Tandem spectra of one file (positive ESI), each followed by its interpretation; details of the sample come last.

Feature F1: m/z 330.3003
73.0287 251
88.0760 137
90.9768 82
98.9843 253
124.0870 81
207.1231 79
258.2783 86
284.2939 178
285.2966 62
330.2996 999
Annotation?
Tentative composition C19H40NO3+. Retention 34.2 min.

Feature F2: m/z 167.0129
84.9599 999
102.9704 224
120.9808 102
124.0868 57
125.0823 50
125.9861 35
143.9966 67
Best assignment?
Likely inorganic or metal-containing ion. Retention 34.2 min.

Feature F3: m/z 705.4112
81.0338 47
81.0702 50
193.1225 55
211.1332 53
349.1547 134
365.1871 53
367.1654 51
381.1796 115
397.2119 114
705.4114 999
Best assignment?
Fragments with one fitting formula: 81.0702 C6H9+, 81.0338 C5H5O+. No formula scored well. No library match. Retention 34.2 min.

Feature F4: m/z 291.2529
57.0703 265 C4H9+
71.0859 278 C5H11+
85.1014 255 C6H13+
89.0599 999
90.0632 49
107.0704 54 C4H11O3+
133.0859 170
151.0964 389 C6H15O4+
242.2479 53
291.2513 39 C16H35O4+ precursor
Annotation?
Tentatively 2-[2-(2-decoxyethoxy)ethoxy]ethanol, CCCCCCCCCCOCCOCCOCCO or a related isomer (C16H34O4, [M+H]+). Class: Organooxygen compounds. Retention 34.4 min.
Chance of each structure for C16H34O4 [M+H]+: 0.53 2-[2-(2-decoxyethoxy)ethoxy]ethanol, CCCCCCCCCCOCCOCCOCCO; 0.04 2-[2-(2-decan-2-yloxyethoxy)ethoxy]ethanol, CCCCCCCCC(C)OCCOCCOCCO; 0.43 something else

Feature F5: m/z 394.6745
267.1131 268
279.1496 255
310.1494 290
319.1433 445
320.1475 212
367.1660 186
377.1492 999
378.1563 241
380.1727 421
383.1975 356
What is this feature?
No formula scored well. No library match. Retention 34.4 min.

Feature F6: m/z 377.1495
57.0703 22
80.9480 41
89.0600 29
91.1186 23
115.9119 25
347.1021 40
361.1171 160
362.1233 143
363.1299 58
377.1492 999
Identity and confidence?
Fragments with one fitting formula: 89.0600 C4H9O2+, 57.0703 C4H9+. Often a marker: 89.0600 (polyethylene glycol unit); isomers are possible. No formula scored well. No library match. Retention 34.4 min.

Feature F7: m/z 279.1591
57.0703 47 C4H9+
67.0547 80 C5H7+
80.9480 24
81.0701 127 C6H9+
95.0856 109 C7H11+
109.1013 54 C8H13+
123.1166 26
149.0231 999 C8H5O3+
150.0265 90
205.0857 30
What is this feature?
Likely formula C16H22O4 ([M+H]+, ion C16H23O4+). Class: Benzene and substituted derivatives. Retention 34.4 min.
Chance of each structure for C16H22O4 [M+H]+: 0.30 Dibutyl phthalate, CCCCOC(=O)c1ccccc1C(=O)OCCCC; 0.08 Diisobutyl phthalate, CC(C)COC(=O)c1ccccc1C(=O)OCC(C)C; 0.62 something else

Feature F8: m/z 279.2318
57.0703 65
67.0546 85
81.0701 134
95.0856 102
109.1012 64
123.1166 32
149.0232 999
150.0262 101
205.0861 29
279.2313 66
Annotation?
Composition C18H31O2+; not identified further. Much of the strong signal is not assigned to this ion. Retention 34.4 min.

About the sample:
Sample origin: Mitragyna speciosa
MS platform: Q Exactive Plus
Material: leaf
Strain: red vein
Method: positive mode, Q Exactive Plus
Project: Mitragyna speciosa alkaloid fraction from MeOH crude extract
Keywords: Natural Product
